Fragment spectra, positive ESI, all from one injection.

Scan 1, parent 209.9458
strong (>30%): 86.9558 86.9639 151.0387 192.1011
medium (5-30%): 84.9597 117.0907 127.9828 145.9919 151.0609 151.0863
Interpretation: Not annotated. tR 7.8 min.

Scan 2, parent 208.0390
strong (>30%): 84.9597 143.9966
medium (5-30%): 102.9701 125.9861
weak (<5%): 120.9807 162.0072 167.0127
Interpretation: Reads as calcium adduct ion (CaC7H10N3O2+). tR 7.8 min.

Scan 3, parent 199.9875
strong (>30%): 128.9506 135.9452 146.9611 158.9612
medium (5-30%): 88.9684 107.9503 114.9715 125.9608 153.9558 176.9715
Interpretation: Reads as inorganic or metal-containing ion. tR 7.9 min.

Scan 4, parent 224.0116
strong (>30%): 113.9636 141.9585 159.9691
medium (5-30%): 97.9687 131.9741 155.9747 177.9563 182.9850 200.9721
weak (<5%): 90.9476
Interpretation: Reads as inorganic or metal-containing ion. tR 7.8 min.

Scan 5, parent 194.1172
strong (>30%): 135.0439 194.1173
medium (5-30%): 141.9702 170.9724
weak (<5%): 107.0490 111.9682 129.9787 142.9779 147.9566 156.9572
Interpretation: Ion formula C11H16NO2+; adduct and structure open. A better scan would help confirm this. tR 7.9 min.
Peak assignments: 194.1173 = precursor; 135.0439 = C8H7O2+ (C3H9N lost); 107.0490 = C7H7O+ (C4H9NO lost)
Chance of each structure for C11H16NO2 [M]+: (4-carboxyphenyl)methyl-trimethylazanium, C[N+](C)(C)Cc1ccc(C(=O)O)cc1 0.33; none of these 0.67

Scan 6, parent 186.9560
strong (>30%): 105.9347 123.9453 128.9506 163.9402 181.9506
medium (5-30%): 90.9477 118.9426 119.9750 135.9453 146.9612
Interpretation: Reads as inorganic or metal-containing ion. tR 8.2 min.

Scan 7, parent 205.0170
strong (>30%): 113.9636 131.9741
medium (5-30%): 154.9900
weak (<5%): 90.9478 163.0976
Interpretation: Reads as inorganic or metal-containing ion. tR 7.8 min.

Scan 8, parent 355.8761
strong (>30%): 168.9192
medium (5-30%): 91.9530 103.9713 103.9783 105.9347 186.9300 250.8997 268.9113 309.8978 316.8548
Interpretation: Reads as inorganic or metal-containing ion. tR 7.8 min.

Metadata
Acquired on: Q Exactive
Run type: blank
Method: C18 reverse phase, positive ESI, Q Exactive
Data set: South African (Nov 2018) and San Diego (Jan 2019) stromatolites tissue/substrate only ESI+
